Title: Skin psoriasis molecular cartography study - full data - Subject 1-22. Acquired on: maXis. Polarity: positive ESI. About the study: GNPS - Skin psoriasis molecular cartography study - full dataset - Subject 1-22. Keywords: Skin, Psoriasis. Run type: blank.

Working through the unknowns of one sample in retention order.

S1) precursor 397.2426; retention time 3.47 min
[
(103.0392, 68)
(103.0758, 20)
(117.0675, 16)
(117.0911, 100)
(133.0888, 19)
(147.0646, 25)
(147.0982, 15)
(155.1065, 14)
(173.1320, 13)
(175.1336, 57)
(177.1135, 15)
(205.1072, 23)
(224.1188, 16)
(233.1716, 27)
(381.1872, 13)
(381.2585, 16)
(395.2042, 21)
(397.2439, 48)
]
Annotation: Ion C18H37O9+, likely [M+H]+ of C18H36O9; structure open. A better scan would help confirm this. Estimated probability 0.82.
Fragment ions: 103.0392: C4H7O3+; 103.0758: C5H11O2+; 117.0911: C6H13O2+; 147.0646: C6H11O4+; 155.1065: C9H15O2+; 173.1320: C13H17+; 175.1336: C9H19O3+; 205.1072: C9H17O5+; 397.2439: precursor

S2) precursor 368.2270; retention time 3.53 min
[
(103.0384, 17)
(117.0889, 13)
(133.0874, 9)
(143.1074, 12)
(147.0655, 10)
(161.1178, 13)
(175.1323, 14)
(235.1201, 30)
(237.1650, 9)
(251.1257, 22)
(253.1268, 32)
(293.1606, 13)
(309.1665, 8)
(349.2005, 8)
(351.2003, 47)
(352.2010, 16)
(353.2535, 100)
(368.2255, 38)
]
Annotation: The ion is C16H34NO8+. A better scan would help confirm this. Estimated probability 0.92.
Fragment ions: 103.0384: C4H7O3+; 143.1074: C8H15O2+; 147.0655: C6H11O4+; 161.1178: C8H17O3+; 175.1323: C9H19O3+; 235.1201: C13H17NO3+•; 251.1257: C14H19O4+; 253.1268: C10H21O7+; 293.1606: C13H25O7+ loss of C3H9NO; 351.2003: C16H31O8+ loss of NH3; 368.2255: precursor

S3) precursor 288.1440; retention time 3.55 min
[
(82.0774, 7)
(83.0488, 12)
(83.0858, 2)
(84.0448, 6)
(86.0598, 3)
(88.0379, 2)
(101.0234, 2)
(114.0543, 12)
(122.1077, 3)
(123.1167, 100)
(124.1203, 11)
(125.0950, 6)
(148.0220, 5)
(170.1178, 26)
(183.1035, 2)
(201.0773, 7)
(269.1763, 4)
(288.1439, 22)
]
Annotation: Tentative composition C13H22NO6+. Estimated probability 0.53.
Fragment ions: 83.0488: C5H7O+; 84.0448: C4H6NO+; 114.0543: C5H8NO2+; 123.1167: C9H15+; 125.0950: C8H13O+; 170.1178: C9H16NO2+; 288.1439: precursor

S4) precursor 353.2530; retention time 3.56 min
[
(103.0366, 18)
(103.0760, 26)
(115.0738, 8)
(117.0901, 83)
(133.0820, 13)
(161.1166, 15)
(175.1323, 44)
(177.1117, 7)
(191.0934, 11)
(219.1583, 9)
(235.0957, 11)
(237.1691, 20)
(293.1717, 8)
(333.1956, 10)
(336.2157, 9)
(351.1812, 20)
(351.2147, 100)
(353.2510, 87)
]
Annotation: Ion C17H37O7+, likely [M+H]+ of C17H36O7; structure open. Class: Organooxygen compounds. A better scan would help confirm this. Estimated probability 0.92.
Fragment ions: 103.0760: C5H11O2+; 117.0901: C6H13O2+; 161.1166: C8H17O3+; 175.1323: C9H19O3+; 177.1117: C8H17O4+; 219.1583: C11H23O4+; 237.1691: C11H25O5+; 353.2510: precursor

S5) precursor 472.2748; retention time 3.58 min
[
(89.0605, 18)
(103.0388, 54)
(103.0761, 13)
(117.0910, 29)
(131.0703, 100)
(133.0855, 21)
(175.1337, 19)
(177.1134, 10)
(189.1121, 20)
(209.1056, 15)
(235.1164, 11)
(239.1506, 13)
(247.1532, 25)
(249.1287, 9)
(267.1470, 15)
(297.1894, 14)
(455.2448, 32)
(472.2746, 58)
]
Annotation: Tentative composition C21H38N5O7+. The call may need more than this one scan. Estimated probability 0.61.
Fragment ions: 89.0605: C4H9O2+; 103.0388: C4H7O3+; 103.0761: C5H11O2+; 117.0910: C6H13O2+; 131.0703: C6H11O3+; 133.0855: C6H13O3+; 175.1337: C9H19O3+; 209.1056: C14H13N2+; 235.1164: C10H19O6+; 239.1506: C11H19N4O2+; 249.1287: C18H17O+; 297.1894: C13H29O7+; 472.2746: precursor

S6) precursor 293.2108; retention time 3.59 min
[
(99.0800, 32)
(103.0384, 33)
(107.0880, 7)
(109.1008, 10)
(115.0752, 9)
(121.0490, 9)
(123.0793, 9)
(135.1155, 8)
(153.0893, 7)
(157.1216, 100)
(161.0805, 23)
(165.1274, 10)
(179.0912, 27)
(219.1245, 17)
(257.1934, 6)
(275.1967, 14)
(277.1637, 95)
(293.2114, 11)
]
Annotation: Ion C18H29O3+, likely [M+H]+ of C18H28O3; structure open.

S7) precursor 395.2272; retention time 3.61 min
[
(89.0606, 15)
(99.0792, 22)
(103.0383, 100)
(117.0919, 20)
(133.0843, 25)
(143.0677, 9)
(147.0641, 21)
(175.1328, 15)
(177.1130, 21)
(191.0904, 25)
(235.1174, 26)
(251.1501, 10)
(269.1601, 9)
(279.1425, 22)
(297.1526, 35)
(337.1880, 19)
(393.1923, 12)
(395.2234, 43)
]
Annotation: Ion C18H35O9+, likely [M+H]+ of C18H34O9; structure open. Estimated probability 0.79.
Fragment ions: 89.0606: C4H9O2+; 99.0792: C6H11O+; 103.0383: C4H7O3+; 117.0919: C6H13O2+; 147.0641: C6H11O4+; 175.1328: C9H19O3+; 177.1130: C8H17O4+; 191.0904: C8H15O5+; 235.1174: C10H19O6+; 251.1501: C11H23O6+; 269.1601: C11H25O7+; 279.1425: C12H23O7+; 297.1526: C12H25O8+ loss of C6H10O; 395.2234: precursor

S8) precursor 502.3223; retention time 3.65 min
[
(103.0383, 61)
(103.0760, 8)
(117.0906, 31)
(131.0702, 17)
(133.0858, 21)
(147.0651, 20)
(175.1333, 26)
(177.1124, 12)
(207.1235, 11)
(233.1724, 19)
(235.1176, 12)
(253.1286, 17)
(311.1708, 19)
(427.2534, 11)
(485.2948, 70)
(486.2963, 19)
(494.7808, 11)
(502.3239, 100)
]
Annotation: Mass differences fit NH3 to 485.2948. Low-mass fragments fit 103.0760 C5H11O2+, 103.0383 C4H7O3+. No confident formula. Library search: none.

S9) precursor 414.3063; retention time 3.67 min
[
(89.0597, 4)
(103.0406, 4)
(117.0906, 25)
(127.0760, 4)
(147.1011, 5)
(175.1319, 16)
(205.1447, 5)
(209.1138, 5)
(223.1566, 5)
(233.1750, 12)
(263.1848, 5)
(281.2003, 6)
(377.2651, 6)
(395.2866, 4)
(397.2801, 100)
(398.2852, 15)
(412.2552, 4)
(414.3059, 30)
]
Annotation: Mass differences fit NH3 to 397.2801. No confident formula. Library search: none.

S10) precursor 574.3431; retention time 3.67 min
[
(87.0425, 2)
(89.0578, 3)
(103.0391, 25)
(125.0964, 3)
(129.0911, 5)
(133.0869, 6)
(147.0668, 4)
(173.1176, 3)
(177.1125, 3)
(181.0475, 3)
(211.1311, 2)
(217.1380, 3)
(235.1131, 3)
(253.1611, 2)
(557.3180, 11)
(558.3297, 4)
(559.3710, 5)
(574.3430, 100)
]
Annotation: Tentative composition C25H52NO13+. Estimated probability 0.79.
Fragment ions: 103.0391: C4H7O3+; 125.0964: C8H13O+; 129.0911: C7H13O2+; 133.0869: C6H13O3+; 147.0668: C9H9NO+•; 173.1176: C9H17O3+; 177.1125: C8H17O4+; 211.1311: C12H19O3+; 235.1131: C17H15O+; 557.3180: C25H49O13+ loss of NH3; 574.3430: precursor

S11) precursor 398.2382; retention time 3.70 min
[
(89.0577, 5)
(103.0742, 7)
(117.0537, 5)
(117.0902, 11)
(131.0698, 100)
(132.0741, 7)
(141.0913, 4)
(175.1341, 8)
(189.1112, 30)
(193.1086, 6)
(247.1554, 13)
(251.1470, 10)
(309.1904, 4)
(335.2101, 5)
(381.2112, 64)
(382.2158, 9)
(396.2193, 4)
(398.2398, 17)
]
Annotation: Tentative composition C17H36NO9+. This ion alone may not settle the call. Estimated probability 0.57.
Fragment ions: 103.0742: C5H11O2+; 117.0537: C5H9O3+; 117.0902: C6H13O2+; 131.0698: C6H11O3+; 175.1341: C9H19O3+; 189.1112: C9H17O4+; 247.1554: C12H23O5+; 251.1470: C11H23O6+; 381.2112: C17H33O9+ loss of NH3; 398.2398: precursor

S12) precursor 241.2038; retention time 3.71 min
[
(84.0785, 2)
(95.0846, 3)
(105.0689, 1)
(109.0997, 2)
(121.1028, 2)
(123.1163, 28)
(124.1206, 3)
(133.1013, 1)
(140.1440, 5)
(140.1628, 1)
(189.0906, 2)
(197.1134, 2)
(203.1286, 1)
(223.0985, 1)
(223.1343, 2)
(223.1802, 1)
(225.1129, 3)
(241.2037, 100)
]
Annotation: Low-mass fragments fit 140.1440 C9H18N+. No confident formula. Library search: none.

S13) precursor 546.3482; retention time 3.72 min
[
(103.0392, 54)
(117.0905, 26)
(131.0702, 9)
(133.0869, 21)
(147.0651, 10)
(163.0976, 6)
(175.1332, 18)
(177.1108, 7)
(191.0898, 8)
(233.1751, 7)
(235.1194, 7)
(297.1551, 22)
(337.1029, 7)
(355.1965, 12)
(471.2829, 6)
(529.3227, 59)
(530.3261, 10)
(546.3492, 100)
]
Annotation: Mass differences fit NH3 to 529.3227. Ranked ion formulas (unconfirmed): C24H52NO12+ (score 0.52, explains 86%). If right, neutral C24H48O12, [M+NH4]+. If C24H52NO12+: peaks explained: 529.3227 C24H49O12+, 355.1965 C15H31O9+, 297.1551 C12H25O8+, 233.1751 C12H25O4+, 191.0898 C8H15O5+, 177.1108 C8H17O4+, 175.1332 C9H19O3+, 147.0651 C6H11O4+, 133.0869 C6H13O3+, 131.0702 C6H11O3+, 117.0905 C6H13O2+, 103.0392 C4H7O3+. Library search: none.

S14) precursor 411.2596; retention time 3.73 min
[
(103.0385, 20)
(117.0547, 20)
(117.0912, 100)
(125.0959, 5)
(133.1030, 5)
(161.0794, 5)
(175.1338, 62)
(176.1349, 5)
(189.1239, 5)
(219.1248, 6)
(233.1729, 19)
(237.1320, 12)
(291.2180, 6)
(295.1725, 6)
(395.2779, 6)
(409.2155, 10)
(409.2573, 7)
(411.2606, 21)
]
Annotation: Tentative composition C19H39O9+. Estimated probability 0.71.
Fragment ions: 103.0385: C4H7O3+; 117.0547: C5H9O3+; 117.0912: C6H13O2+; 125.0959: C8H13O+; 175.1338: C9H19O3+; 233.1729: C12H25O4+; 237.1320: C10H21O6+; 291.2180: C15H31O5+; 411.2606: precursor

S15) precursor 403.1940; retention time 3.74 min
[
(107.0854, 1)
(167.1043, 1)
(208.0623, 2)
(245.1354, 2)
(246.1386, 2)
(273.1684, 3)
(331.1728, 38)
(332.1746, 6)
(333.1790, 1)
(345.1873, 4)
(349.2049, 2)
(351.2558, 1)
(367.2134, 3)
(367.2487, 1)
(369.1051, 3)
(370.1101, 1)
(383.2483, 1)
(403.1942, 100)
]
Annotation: Ion C17H32NaO9+, likely [M+Na]+ of C17H32O9; structure open. A better scan would help confirm this. Estimated probability 0.74.
Fragment ions: 245.1354: C10H22NaO5+; 345.1873: C15H30NaO7+ loss of C2H2O2; 403.1942: precursor
Possible structures for C17H32O9 [M+Na]+ (probability): 15% C=CCOCCOCCOCCOCCOCCOCCOCC(=O)O; 9% C=COCCOCCOCCOCCOCCOCCOCCC(=O)O; 3% C=CC(=O)OCCOCCOCCOCCOCCOCCOCCO; 73% none of these
